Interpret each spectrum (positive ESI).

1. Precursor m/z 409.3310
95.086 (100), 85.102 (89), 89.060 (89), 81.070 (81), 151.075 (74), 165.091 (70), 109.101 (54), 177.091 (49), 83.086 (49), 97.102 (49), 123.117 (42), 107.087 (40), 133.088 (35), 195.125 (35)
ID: Ion C25H45O4+, likely [M+H]+ of C25H44O4; structure open. It comes off at 5.9 min.
Fragment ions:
177.091 = C11H13O2+
165.091 = C10H13O2+
151.075 = C9H11O2+
123.117 = C9H15+
109.101 = C8H13+
97.102 = C7H13+
95.086 = C7H11+
85.102 = C6H13+
83.086 = C6H11+
81.070 = C6H9+

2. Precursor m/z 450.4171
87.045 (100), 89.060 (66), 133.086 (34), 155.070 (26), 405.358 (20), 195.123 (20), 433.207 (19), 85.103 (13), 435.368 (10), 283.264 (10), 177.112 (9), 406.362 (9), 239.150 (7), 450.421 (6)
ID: Low-mass fragments fit 89.060 C4H9O2+, 87.045 C4H7O2+. Commonly read as 89.060 (polyethylene glycol unit), though other structures fit. It comes off at 5.9 min.

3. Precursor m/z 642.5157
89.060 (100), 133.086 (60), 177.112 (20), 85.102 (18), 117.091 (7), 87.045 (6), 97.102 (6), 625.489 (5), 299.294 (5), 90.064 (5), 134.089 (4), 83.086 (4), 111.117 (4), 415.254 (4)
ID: [M+NH4]+ of C33H68O10; a weak lead is CCCCCCCCCCCCCCCOCCOCCOCCOCCOCCOCCOCCOCCOCCO or something close to it. Class: Organooxygen compounds. It comes off at 5.9 min.
Fragment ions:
625.489 = C33H69O10+ (NH3 lost)
299.294 = C19H39O2+
177.112 = C8H17O4+
133.086 = C6H13O3+
117.091 = C6H13O2+
97.102 = C7H13+
89.060 = C4H9O2+
87.045 = C4H7O2+
85.102 = C6H13+
Ranked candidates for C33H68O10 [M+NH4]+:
52% CCCCCCCCCCCCCCCOCCOCCOCCOCCOCCOCCOCCOCCOCCO
48% not listed

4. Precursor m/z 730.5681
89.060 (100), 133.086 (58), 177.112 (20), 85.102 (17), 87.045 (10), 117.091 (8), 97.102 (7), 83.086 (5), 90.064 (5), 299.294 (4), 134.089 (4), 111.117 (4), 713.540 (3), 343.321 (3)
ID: [M+NH4]+ of C37H76O12; a weak lead is CCCCCCCCCCCCCCCOCCOCCOCCOCCOCCOCCOCCOCCOCCOCCOCCO or something close to it. It comes off at 5.9 min.
Fragment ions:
299.294 = C19H39O2+
177.112 = C8H17O4+
133.086 = C6H13O3+
117.091 = C6H13O2+
97.102 = C7H13+
89.060 = C4H9O2+
87.045 = C4H7O2+
85.102 = C6H13+
83.086 = C6H11+
Ranked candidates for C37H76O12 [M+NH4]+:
41% CCCCCCCCCCCCCCCOCCOCCOCCOCCOCCOCCOCCOCCOCCOCCOCCO
59% not listed

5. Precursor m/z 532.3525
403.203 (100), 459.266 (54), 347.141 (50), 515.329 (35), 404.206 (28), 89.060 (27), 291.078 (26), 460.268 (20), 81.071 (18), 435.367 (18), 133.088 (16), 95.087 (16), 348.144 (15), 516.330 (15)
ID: The ion is C24H54NO9S+. A better scan would help confirm this. It comes off at 6.0 min.

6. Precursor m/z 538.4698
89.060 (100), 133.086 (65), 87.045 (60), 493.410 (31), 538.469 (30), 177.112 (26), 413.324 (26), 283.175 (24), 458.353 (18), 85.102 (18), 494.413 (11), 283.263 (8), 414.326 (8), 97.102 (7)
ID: Low-mass fragments fit 97.102 C7H13+, 89.060 C4H9O2+, 87.045 C4H7O2+, 85.102 C6H13+. Commonly read as 89.060 (polyethylene glycol unit), though other structures fit. It comes off at 5.9 min.

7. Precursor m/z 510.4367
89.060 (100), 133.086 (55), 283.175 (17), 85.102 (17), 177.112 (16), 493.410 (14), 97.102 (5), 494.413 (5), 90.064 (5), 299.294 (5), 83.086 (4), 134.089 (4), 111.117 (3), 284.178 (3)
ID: [M+NH4]+ of C27H56O7; a weak lead is CCCCCCCCCCCCCCCOCCOCCOCCOCCOCCOCCO or something close to it. Class: Organooxygen compounds. It comes off at 5.9 min.
Fragment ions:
493.410 = C27H57O7+ (NH3 lost)
283.175 = C12H27O7+
97.102 = C7H13+
85.102 = C6H13+
Ranked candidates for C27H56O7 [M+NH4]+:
51% CCCCCCCCCCCCCCCOCCOCCOCCOCCOCCOCCO
49% not listed

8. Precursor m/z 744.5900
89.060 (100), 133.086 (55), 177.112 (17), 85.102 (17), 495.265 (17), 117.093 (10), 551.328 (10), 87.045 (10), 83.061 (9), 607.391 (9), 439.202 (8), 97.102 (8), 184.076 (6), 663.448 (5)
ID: Low-mass fragments fit 97.102 C7H13+, 89.060 C4H9O2+, 85.102 C6H13+, 83.061 C4H7N2+. Commonly read as 89.060 (polyethylene glycol unit), though other structures fit. It comes off at 6.0 min.

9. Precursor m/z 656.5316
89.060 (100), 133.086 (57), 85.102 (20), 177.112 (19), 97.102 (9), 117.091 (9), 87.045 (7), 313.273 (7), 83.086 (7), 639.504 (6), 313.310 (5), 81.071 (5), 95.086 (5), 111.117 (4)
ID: [M+NH4]+ of C34H70O10; a weak lead is CCCCCCCCCCCCCCCCOCCOCCOCCOCCOCCOCCOCCOCCOCCO or something close to it. Class: Organooxygen compounds. It comes off at 6.0 min.
Fragment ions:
639.504 = C34H71O10+ (NH3 lost)
313.310 = C20H41O2+
313.273 = C19H37O3+
117.091 = C6H13O2+
111.117 = C8H15+
97.102 = C7H13+
95.086 = C7H11+
87.045 = C4H7O2+
85.102 = C6H13+
83.086 = C6H11+
81.071 = C6H9+
Ranked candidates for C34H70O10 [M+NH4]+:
65% CCCCCCCCCCCCCCCCOCCOCCOCCOCCOCCOCCOCCOCCOCCO
35% not listed

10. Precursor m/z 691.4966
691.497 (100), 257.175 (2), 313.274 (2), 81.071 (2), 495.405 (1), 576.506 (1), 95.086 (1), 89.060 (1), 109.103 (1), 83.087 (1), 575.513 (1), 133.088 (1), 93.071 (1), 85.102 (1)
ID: The ion is C35H72NaO11+. This ion alone may not settle the call. It comes off at 5.9 min.

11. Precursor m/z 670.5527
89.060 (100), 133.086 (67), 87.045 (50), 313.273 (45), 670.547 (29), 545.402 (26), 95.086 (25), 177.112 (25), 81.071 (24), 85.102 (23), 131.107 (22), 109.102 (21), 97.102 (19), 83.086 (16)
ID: Low-mass fragments fit 131.107 C7H15O2+, 109.102 C8H13+, 97.102 C7H13+, 95.086 C7H11+, 89.060 C4H9O2+, 87.045 C4H7O2+, 85.102 C6H13+, 83.086 C6H11+, 81.071 C6H9+. Commonly read as 89.060 (polyethylene glycol unit), though other structures fit. It comes off at 5.9 min.

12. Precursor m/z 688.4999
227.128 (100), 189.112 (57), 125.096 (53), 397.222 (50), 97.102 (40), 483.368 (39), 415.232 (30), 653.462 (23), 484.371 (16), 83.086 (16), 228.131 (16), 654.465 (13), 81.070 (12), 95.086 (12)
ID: Best ion formula, uncertain: C37H70NO10+. It comes off at 6.0 min.
Fragment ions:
653.462 = C37H65O9+ (H2O + NH3 lost)
483.368 = C28H51O6+
415.232 = C21H35O8+
227.128 = C12H19O4+
189.112 = C9H17O4+
125.096 = C8H13O+
97.102 = C7H13+
95.086 = C7H11+
83.086 = C6H11+
81.070 = C6H9+

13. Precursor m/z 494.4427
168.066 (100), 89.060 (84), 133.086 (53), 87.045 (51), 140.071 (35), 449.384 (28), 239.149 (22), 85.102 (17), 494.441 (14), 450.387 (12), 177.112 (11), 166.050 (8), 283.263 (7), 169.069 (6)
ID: Losses from the precursor: C2H7N to 449.384. Low-mass fragments fit 89.060 C4H9O2+, 87.045 C4H7O2+, 85.102 C6H13+. Commonly read as 89.060 (polyethylene glycol unit), though other structures fit. It comes off at 5.9 min.

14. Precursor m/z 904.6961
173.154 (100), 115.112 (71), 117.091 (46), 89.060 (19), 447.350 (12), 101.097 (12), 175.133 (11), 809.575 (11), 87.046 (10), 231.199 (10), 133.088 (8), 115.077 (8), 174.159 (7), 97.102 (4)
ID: Best ion formula, uncertain: C46H98NO15+. It comes off at 5.9 min.
Fragment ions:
175.133 = C9H19O3+
173.154 = C10H21O2+
117.091 = C6H13O2+
115.112 = C7H15O+
101.097 = C6H13O+
89.060 = C4H9O2+
Ranked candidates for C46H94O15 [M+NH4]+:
43% CCCCOCC(C)OCC(C)OCC(C)OCC(C)OCC(C)OCC(C)OCC(C)OCC(C)OCC(C)OCC(C)OCC(C)OCC(C)OCC(C)OCC(C)O
9% CCCCOC(C)COC(C)COC(C)COC(C)COC(C)COC(C)COC(C)COC(C)COC(C)COC(C)COC(C)COC(C)COC(C)COC(C)CO
48% not listed

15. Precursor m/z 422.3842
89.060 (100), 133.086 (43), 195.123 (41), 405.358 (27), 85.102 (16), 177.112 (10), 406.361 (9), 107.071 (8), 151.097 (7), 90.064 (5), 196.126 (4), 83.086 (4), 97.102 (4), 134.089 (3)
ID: [M+NH4]+ of C23H48O5; a weak lead is 2-[2-[2-(2-pentadecoxyethoxy)ethoxy]ethoxy]ethanol, CCCCCCCCCCCCCCCOCCOCCOCCOCCO or something close to it. Class: Organooxygen compounds. It comes off at 5.9 min.
Fragment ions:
405.358 = C23H49O5+ (NH3 lost)
195.123 = C8H19O5+
151.097 = C6H15O4+
107.071 = C4H11O3+
85.102 = C6H13+
Ranked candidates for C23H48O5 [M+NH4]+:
53% 2-[2-[2-(2-pentadecoxyethoxy)ethoxy]ethoxy]ethanol, CCCCCCCCCCCCCCCOCCOCCOCCOCCO
47% not listed

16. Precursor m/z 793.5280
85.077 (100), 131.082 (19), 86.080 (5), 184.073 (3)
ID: Low-mass fragments fit 131.082 C5H11N2O2+, 85.077 C4H9N2+. It comes off at 5.9 min.

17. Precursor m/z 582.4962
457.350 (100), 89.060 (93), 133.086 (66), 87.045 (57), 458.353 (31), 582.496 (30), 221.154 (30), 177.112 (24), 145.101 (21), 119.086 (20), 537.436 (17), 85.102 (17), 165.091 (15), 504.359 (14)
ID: Ion C31H68NO8+, likely [M+NH4]+ of C31H64O8; structure open. A better scan would help confirm this. It comes off at 5.9 min.
Fragment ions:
582.496 = precursor
537.436 = C29H61O8+ (C2H7N lost)
221.154 = C14H21O2+
165.091 = C10H13O2+
145.101 = C11H13+
119.086 = C9H11+
87.045 = C4H7O2+
85.102 = C6H13+
Ranked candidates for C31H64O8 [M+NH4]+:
29% CCCCCCCCCCCCCCCCCOCCOCCOCCOCCOCCOCCOCCO
71% not listed

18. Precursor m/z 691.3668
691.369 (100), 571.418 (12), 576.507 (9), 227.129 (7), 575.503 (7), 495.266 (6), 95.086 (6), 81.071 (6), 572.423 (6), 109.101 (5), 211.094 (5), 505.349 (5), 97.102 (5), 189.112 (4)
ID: Best ion formula, uncertain: C35H56NaO12+. It comes off at 6.0 min.

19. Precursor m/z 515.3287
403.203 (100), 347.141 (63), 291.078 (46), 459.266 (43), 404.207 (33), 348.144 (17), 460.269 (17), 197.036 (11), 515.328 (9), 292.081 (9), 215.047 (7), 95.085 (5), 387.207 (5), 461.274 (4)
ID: Ion C31H48O4P+, likely [M+H]+ of C31H47O4P; structure open. It comes off at 6.0 min.
Fragment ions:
515.328 = precursor
459.266 = C27H40O4P+ (C4H8 lost)
403.203 = C23H32O4P+ (C8H16 lost)
387.207 = C23H32O3P+ (C8H16O lost)
347.141 = C19H24O4P+ (C12H24 lost)
291.078 = C15H16O4P+
215.047 = C9H12O4P+
197.036 = C9H10O3P+
95.085 = C7H11+
Ranked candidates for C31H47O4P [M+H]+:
6% CC(=O)CP(=O)(Oc1ccc(C(C)(C)C)cc1C(C)(C)C)Oc1ccc(C(C)(C)C)cc1C(C)(C)C (in silico)
6% CC(C)(C)c1cc2c(c(C(C)(C)C)c1)OP(=O)(O)Oc1c(cc(C(C)(C)C)cc1C(C)(C)C)CCC2
88% not listed

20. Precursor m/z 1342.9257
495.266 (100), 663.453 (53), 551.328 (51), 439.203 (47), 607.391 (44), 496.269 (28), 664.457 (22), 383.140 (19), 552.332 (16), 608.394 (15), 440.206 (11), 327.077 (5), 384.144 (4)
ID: Best ion formula, uncertain: C84H130NO8P2+. This ion alone may not settle the call. It comes off at 6.0 min.

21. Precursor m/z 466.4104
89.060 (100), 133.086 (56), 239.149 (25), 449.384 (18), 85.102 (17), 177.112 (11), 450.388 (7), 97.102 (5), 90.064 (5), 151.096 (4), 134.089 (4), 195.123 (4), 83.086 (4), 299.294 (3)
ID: [M+NH4]+ of C25H52O6; a weak lead is CCCCCCCCCCCCCCCOCCOCCOCCOCCOCCO or something close to it. Class: Organooxygen compounds. It comes off at 5.9 min.
Fragment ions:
449.384 = C25H53O6+ (NH3 lost)
239.149 = C10H23O6+
195.123 = C8H19O5+
151.096 = C6H15O4+
97.102 = C7H13+
85.102 = C6H13+
Ranked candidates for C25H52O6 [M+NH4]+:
54% CCCCCCCCCCCCCCCOCCOCCOCCOCCOCCO
46% not listed

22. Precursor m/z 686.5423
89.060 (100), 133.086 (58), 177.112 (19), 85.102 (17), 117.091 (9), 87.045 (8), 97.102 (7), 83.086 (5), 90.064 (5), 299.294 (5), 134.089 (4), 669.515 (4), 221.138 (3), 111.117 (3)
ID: [M+NH4]+ of C35H72O11; a weak lead is CCCCCCCCCCCCCCCOCCOCCOCCOCCOCCOCCOCCOCCOCCOCCO or something close to it. Class: Organooxygen compounds. It comes off at 5.9 min.
Fragment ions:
299.294 = C19H39O2+
177.112 = C8H17O4+
133.086 = C6H13O3+
117.091 = C6H13O2+
97.102 = C7H13+
89.060 = C4H9O2+
87.045 = C4H7O2+
85.102 = C6H13+
83.086 = C6H11+
Ranked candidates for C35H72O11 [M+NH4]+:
40% CCCCCCCCCCCCCCCOCCOCCOCCOCCOCCOCCOCCOCCOCCOCCO
60% not listed

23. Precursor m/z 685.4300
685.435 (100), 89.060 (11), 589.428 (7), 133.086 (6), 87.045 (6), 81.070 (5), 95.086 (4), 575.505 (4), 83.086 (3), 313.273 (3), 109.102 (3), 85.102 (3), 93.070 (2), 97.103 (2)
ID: Low-mass fragments fit 109.102 C8H13+, 95.086 C7H11+, 93.070 C7H9+, 89.060 C4H9O2+, 87.045 C4H7O2+, 85.102 C6H13+, 83.086 C6H11+, 81.070 C6H9+. Commonly read as 89.060 (polyethylene glycol unit), though other structures fit. It comes off at 6.0 min.

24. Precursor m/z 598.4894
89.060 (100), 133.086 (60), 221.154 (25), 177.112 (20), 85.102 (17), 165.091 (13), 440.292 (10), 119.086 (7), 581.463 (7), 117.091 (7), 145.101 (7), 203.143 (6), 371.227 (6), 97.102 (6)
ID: Ion C31H68NO9+, likely [M+NH4]+ of C31H64O9; structure open. It comes off at 5.9 min.
Fragment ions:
581.463 = C31H65O9+ (NH3 lost)
371.227 = C16H35O9+
221.154 = C14H21O2+
203.143 = C14H19O+
165.091 = C10H13O2+
145.101 = C11H13+
119.086 = C9H11+
117.091 = C6H13O2+
97.102 = C7H13+
85.102 = C6H13+
Ranked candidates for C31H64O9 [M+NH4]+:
43% CCCCCCCCCCCCCCCOCCOCCOCCOCCOCCOCCOCCOCCO
5% CC(C)CCCC(C)CCCC(C)CCOCCOCCOCCOCCOCCOCCOCCOCCO
52% not listed

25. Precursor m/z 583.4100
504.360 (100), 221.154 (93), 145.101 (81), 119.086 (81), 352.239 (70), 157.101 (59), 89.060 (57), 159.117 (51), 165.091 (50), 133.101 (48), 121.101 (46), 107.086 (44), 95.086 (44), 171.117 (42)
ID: Low-mass fragments fit 171.117 C13H15+, 159.117 C12H15+, 157.101 C12H13+, 145.101 C11H13+, 133.101 C10H13+, 121.101 C9H13+, 119.086 C9H11+, 107.086 C8H11+, 95.086 C7H11+, 89.060 C4H9O2+. Commonly read as 89.060 (polyethylene glycol unit), though other structures fit. It comes off at 6.0 min.

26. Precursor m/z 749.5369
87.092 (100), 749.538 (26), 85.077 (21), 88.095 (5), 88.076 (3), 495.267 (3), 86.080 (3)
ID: Best ion formula, uncertain: C38H78NaO12+. This ion alone may not settle the call. Some main peaks are unassigned, so the spectrum may be mixed. It comes off at 6.0 min.

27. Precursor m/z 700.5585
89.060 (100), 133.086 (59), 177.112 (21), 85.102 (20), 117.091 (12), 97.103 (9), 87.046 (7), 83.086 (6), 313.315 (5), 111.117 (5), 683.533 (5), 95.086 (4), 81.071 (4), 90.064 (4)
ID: [M+NH4]+ of C36H74O11; a weak lead is CCCCCCCCCCCCCCCCOCCOCCOCCOCCOCCOCCOCCOCCOCCOCCO or something close to it. Class: Organooxygen compounds. It comes off at 6.0 min.
Fragment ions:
683.533 = C36H75O11+ (NH3 lost)
177.112 = C8H17O4+
133.086 = C6H13O3+
117.091 = C6H13O2+
111.117 = C8H15+
95.086 = C7H11+
89.060 = C4H9O2+
85.102 = C6H13+
83.086 = C6H11+
Ranked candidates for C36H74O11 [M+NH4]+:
50% CCCCCCCCCCCCCCCCOCCOCCOCCOCCOCCOCCOCCOCCOCCOCCO
50% not listed

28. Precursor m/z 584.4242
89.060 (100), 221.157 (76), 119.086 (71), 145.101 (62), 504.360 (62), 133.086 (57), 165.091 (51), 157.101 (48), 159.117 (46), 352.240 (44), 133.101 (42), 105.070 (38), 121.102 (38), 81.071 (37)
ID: Low-mass fragments fit 159.117 C12H15+, 157.101 C12H13+, 145.101 C11H13+, 133.101 C10H13+, 133.086 C6H13O3+, 121.102 C9H13+, 119.086 C9H11+, 105.070 C8H9+, 89.060 C4H9O2+, 81.071 C6H9+. Commonly read as 133.086 (polyethylene glycol unit), 89.060 (polyethylene glycol unit), though other structures fit. It comes off at 5.9 min.

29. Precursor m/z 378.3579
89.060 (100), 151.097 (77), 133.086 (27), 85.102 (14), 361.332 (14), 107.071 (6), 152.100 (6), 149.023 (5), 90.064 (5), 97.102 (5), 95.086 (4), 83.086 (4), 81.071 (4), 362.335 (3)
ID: [M+NH4]+ of C21H44O4; a weak lead is 2-[2-(2-pentadecoxyethoxy)ethoxy]ethanol, CCCCCCCCCCCCCCCOCCOCCOCCO or something close to it. Class: Organooxygen compounds. It comes off at 5.9 min.
Fragment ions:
361.332 = C21H45O4+ (NH3 lost)
151.097 = C6H15O4+
107.071 = C4H11O3+
97.102 = C7H13+
95.086 = C7H11+
85.102 = C6H13+
Ranked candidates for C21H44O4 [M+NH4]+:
65% 2-[2-(2-pentadecoxyethoxy)ethoxy]ethanol, CCCCCCCCCCCCCCCOCCOCCOCCO
35% not listed

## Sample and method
Sample origin: Zea mays
MS platform: Q-Exactive
Health: infected
Method: Q-Exactive LC-MS/MS
Study: 3D-Maize I
